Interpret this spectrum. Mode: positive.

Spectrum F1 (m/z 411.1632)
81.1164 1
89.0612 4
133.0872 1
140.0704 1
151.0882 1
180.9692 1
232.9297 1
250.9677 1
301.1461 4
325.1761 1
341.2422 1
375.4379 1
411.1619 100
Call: Ion formula C18H28NaO9+; adduct and structure open. Another ion of the same compound would help confirm this. tR 380 s.

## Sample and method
Sample origin: Homo sapiens
Acquired on: Q Exactive
Preparation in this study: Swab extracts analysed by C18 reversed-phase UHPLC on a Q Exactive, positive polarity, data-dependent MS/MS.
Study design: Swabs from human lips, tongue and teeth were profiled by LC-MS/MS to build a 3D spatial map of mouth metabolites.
Material: mouth swab
Method: C18 RP-UHPLC, Q Exactive, positive mode
Data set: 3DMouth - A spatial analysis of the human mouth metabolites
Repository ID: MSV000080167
